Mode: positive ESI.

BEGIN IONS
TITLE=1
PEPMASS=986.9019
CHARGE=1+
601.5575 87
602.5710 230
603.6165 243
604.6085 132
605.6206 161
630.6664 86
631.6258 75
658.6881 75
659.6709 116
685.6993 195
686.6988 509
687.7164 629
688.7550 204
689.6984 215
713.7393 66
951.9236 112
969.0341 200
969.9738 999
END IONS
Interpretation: Tentative composition C63H118NO6+. The selected precursor is its M+2 isotope peak. RT 72.2 min.

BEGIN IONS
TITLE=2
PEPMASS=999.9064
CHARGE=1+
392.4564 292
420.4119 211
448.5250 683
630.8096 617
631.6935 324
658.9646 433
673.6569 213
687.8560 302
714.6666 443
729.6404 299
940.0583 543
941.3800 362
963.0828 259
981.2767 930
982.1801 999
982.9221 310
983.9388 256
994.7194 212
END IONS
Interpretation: Tentative composition C63H119N2O6+. This ion alone may not settle the call. RT 72.2 min.

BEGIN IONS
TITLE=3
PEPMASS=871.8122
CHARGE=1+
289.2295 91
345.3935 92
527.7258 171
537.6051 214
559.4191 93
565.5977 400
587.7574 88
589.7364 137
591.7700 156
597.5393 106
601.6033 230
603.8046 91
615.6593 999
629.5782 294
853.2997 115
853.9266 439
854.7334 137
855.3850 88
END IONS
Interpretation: Tentative composition C57H107O5+. A better scan would help confirm this. RT 72.2 min.

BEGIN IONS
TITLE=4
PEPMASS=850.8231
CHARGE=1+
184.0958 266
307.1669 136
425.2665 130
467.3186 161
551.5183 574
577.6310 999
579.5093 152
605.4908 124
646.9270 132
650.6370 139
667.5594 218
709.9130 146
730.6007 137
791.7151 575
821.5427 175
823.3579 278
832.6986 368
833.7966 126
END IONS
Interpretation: Tentative composition C54H108NO5+. RT 72.2 min.

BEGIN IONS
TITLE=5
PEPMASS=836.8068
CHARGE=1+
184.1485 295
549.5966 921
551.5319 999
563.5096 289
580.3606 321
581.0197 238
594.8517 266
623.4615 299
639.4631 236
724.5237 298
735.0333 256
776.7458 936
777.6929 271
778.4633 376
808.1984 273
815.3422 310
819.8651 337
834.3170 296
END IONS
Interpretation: Tentative composition C53H106NO5+. RT 72.2 min.

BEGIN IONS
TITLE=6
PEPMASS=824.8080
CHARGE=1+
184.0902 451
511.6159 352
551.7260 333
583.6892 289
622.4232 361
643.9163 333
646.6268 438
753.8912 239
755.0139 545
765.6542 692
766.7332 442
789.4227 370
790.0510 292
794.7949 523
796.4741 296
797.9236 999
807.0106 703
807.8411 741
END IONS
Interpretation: Tentative composition C52H106NO5+. A better scan would help confirm this. RT 72.2 min.

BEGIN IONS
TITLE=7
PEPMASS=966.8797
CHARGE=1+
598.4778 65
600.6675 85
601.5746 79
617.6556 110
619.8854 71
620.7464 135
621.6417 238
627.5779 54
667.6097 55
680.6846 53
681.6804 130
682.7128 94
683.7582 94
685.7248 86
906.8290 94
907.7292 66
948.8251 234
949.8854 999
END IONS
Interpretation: Tentative composition C63H114NO5+. The selected precursor is its M+2 isotope peak. RT 72.3 min.

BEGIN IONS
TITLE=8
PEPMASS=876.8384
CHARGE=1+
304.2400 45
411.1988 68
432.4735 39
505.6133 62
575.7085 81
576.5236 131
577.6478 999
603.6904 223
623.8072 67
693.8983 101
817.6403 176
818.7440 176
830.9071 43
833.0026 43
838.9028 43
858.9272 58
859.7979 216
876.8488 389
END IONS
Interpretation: Tentative composition C56H110NO5+. A better scan would help confirm this. RT 72.3 min.

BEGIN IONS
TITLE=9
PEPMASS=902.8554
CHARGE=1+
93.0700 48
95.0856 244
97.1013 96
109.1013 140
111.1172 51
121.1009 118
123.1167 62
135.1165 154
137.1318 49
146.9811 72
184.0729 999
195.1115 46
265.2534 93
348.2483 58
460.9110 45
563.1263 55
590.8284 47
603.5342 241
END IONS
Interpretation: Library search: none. No formula scored well. Fragments with one fitting formula: 135.1165 C10H15+, 123.1167 C9H15+, 121.1009 C9H13+, 111.1172 C8H15+, 109.1013 C8H13+, 97.1013 C7H13+, 95.0856 C7H11+. RT 72.3 min.

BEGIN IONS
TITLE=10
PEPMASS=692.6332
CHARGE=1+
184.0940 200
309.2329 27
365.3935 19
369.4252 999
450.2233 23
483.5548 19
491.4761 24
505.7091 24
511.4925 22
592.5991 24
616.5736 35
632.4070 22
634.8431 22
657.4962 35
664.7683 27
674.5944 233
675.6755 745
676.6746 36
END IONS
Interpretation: Tentative composition C47H82NO2+. A better scan would help confirm this. Much of the strong signal is not assigned to this ion. RT 72.3 min.

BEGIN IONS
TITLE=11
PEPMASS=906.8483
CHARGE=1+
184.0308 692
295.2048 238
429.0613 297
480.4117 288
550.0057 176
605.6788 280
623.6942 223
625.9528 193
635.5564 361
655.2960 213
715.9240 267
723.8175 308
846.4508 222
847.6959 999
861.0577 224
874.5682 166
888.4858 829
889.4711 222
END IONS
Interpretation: Tentative composition C57H112NO6+. RT 72.4 min.

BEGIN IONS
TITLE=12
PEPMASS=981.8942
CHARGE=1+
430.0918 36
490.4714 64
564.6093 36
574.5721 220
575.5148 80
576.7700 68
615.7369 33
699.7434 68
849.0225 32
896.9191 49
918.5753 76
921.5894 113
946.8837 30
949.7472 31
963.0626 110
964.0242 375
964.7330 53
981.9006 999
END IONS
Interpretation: Tentative composition C63H117N2O5+. This ion alone may not settle the call. RT 72.4 min.

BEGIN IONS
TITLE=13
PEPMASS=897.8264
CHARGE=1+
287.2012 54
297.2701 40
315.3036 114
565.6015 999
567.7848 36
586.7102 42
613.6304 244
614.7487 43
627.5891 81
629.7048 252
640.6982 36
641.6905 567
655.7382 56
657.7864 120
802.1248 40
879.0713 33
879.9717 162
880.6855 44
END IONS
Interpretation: Composition C59H109O5+; not identified further. A better scan would help confirm this. RT 72.4 min.

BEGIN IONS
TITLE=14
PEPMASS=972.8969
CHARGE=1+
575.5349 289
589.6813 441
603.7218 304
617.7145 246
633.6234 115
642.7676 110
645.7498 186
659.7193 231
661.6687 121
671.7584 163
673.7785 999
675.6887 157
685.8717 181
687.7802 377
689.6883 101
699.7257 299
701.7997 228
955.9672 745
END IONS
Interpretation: Tentative composition C62H118NO6+. RT 72.5 min.

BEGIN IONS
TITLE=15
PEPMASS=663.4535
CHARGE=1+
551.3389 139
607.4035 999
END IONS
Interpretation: Composition C42H64O4P+; not identified further. A better scan would help confirm this. RT 72.5 min.

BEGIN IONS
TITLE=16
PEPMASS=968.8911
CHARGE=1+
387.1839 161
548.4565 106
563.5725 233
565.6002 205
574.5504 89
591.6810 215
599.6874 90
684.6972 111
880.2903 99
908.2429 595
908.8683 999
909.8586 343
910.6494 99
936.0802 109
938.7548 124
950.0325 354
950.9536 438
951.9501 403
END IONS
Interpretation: Tentative composition C63H116NO5+. The selected precursor is its M+2 isotope peak. RT 72.5 min.

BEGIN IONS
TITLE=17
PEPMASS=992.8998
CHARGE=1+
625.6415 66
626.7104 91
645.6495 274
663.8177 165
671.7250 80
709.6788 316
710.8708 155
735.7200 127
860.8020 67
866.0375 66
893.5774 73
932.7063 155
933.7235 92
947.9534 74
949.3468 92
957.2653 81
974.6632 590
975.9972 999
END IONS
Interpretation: Tentative composition C65H118NO5+. A better scan would help confirm this. RT 72.5 min.

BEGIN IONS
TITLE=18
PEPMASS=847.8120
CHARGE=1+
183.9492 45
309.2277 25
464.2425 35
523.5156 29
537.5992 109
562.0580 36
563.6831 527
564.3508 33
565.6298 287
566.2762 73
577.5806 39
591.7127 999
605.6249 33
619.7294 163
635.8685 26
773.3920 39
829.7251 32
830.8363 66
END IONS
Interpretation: Tentative composition C55H107O5+. A better scan would help confirm this. Much of the strong signal is not assigned to this ion. RT 72.6 min.

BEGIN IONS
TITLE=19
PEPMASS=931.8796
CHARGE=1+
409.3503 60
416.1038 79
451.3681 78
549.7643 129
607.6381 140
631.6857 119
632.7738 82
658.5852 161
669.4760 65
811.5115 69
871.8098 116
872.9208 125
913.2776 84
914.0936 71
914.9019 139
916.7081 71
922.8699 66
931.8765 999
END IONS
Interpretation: Tentative composition C59H115N2O5+. This ion alone may not settle the call. RT 72.6 min.

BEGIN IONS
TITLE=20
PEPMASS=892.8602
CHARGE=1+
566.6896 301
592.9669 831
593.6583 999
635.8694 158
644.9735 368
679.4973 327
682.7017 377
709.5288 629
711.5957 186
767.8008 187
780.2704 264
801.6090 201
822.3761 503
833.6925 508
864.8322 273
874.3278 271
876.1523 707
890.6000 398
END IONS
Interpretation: Tentative composition C57H112NO5+. The selected precursor is its M+2 isotope peak. RT 72.7 min.

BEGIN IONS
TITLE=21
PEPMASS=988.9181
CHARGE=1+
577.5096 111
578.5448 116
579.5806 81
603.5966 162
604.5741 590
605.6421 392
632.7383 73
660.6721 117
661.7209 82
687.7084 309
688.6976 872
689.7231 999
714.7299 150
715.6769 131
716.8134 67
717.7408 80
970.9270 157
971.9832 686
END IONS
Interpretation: Composition C63H120NO6+; not identified further. The selected precursor is its M+2 isotope peak. RT 72.7 min.

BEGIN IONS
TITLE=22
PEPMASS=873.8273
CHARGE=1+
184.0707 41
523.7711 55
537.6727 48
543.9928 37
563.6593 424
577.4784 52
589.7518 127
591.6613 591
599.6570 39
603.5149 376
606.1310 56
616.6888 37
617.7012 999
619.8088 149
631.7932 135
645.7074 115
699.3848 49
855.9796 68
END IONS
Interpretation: Tentative composition C57H109O5+. RT 72.7 min.

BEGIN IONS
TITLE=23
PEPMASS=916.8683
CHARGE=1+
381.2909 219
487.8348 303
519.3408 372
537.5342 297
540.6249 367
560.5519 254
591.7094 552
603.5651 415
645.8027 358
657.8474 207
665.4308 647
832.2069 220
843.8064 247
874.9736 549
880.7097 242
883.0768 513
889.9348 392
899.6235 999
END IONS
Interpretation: Tentative composition C59H114NO5+. A better scan would help confirm this. RT 72.7 min.

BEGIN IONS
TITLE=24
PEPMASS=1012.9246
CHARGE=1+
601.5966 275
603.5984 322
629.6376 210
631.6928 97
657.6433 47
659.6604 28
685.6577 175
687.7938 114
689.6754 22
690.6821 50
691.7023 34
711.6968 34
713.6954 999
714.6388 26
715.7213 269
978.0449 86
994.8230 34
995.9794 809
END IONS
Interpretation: Tentative composition C65H122NO6+. A better scan would help confirm this. RT 72.7 min.

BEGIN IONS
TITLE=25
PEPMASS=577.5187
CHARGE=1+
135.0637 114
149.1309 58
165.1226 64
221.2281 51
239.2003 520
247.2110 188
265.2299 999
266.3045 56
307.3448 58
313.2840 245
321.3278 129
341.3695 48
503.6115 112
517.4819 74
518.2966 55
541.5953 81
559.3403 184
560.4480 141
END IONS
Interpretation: Tentative composition C37H69O4+. RT 72.7 min.

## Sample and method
Species: Homo sapiens
Instrument: LTQ Orbitrap Velos
Run details: time: 7 h; extract: MPLEx chloroform/methanol, organic phase (lipids); treatment: mock infection; material: cultured lung cells, lipid extract; method: lipidomics LC-MS/MS, positive mode, C18 column, LTQ Orbitrap Velos; strain: Calu-3
Project: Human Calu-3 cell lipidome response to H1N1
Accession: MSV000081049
